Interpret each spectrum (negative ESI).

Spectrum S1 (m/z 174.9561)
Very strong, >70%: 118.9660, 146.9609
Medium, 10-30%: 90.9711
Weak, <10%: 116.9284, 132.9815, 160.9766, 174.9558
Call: Likely calcium adduct ion: CaC3H3O6-. RT 454 s. Collision energy 35.

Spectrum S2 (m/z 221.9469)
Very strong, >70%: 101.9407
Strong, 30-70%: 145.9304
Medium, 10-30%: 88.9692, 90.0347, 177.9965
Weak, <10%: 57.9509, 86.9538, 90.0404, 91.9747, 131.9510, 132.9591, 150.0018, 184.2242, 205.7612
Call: Reads as inorganic or metal-containing ion. RT 453 s. Collision energy 35.

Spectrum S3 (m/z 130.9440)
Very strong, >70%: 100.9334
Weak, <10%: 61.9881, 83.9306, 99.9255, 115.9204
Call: Reads as inorganic or metal-containing ion. RT 455 s. Collision energy 35.

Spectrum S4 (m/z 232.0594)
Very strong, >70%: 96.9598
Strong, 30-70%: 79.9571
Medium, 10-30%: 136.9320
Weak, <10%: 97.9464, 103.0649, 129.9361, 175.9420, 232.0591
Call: Reads as inorganic or metal-containing ion. RT 452 s. Collision energy 35.

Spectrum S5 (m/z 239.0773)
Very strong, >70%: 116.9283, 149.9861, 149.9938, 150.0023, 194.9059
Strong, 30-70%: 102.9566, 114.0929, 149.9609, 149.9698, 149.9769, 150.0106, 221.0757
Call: Ion formula C8H15O8-; adduct and structure open. This scan alone may not settle the call. Much of the strong signal is not assigned to this ion. RT 454 s. Collision energy 35.

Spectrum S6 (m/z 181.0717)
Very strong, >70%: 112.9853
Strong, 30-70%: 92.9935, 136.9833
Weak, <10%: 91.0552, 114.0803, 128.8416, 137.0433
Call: Tentative composition C6H13O6-. Much of the strong signal is not assigned to this ion. RT 453 s. Collision energy 35.

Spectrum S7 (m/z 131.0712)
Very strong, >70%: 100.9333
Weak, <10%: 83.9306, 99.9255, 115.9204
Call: Reads as inorganic or metal-containing ion. The spectrum may be mixed. RT 453 s. Collision energy 35.

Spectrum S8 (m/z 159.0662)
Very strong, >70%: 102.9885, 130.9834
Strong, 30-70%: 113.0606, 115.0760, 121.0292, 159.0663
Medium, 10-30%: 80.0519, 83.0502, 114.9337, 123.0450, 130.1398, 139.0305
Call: Ion formula C7H11O4-; adduct and structure open. Much of the strong signal is not assigned to this ion. RT 451 s. Collision energy 35.

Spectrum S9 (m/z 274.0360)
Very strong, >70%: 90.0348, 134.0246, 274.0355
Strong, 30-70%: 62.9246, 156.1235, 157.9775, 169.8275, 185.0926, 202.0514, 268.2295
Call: Tentative composition C13H8NO6-. This scan alone may not settle the call. Much of the strong signal is not assigned to this ion. RT 452 s. Collision energy 35.

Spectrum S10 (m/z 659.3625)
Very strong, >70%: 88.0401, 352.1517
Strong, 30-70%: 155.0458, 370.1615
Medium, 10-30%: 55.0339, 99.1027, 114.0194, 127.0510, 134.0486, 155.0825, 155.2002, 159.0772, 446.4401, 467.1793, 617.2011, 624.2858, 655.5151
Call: No formula scored well. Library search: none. RT 454 s. Collision energy 35.

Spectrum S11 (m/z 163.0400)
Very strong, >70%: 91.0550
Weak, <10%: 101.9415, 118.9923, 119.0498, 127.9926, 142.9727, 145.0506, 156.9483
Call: Tentatively Phenylpyruvic acid, O=C(O)C(=O)Cc1ccccc1 (C9H8O3, [M-H]-). This scan alone may not settle the call. RT 455 s. Collision energy 35.
Chance of each structure for C9H8O3 [M-H]-: Phenylpyruvic acid, O=C(O)C(=O)Cc1ccccc1 (0.59); not listed (0.41)
Peak assignments: 119.0498: C8H7O- (loss of CO2); 91.0550: C7H7- (loss of C2O3)

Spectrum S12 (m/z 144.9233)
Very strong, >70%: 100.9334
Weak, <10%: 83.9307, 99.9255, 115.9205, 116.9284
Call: Reads as inorganic or metal-containing ion. RT 453 s. Collision energy 35.

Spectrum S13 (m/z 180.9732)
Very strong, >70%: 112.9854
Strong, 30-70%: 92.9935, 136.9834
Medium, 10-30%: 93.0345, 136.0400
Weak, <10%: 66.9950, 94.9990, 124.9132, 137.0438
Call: Tentatively Trifluoroacetic acid, O=C(O)C(F)(F)F (C2HF3O2, [M-H+HCOONa]-). This ion alone may not settle the call. The spectrum may be mixed. RT 452 s. Collision energy 35.
Peak assignments: 136.9834: C2HF3NaO2- (loss of CO2); 112.9854: C2F3O2- (loss of CHNaO2)

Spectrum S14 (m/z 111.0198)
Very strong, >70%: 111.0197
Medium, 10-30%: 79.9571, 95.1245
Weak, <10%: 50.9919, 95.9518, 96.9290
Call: Reads as inorganic or metal-containing ion. RT 453 s. Collision energy 35.

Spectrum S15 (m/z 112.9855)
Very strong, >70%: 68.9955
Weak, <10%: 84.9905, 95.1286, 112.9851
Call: [M-H]- of C2HF3O2, probably Trifluoroacetic acid, O=C(O)C(F)(F)F. Likely class: Carboxylic acids and derivatives. RT 454 s. Collision energy 35.
Chance of each structure for C2HF3O2 [M-H]-: Trifluoroacetic acid, O=C(O)C(F)(F)F (0.77); not listed (0.23)
Peak assignments: 112.9851: C2F3O2- (precursor); 84.9905: CF3O- (loss of CO); 68.9955: CF3- (loss of CO2)

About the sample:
Species: Homo sapiens
Acquired on: Thermo Fusion Tribrid Orbitrap
Preparation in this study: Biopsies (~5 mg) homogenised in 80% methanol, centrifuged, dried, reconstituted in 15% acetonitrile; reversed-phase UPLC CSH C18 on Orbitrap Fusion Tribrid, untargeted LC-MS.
Sample: treatment: before FMT-AID; clinical group: ulcerative colitis; material: colon biopsy; sample source: Biopsy; chromatography: Reversed phase; ACQUITY UPLC CSH C18 (100 x 1 mm, 1.7 um)
Project: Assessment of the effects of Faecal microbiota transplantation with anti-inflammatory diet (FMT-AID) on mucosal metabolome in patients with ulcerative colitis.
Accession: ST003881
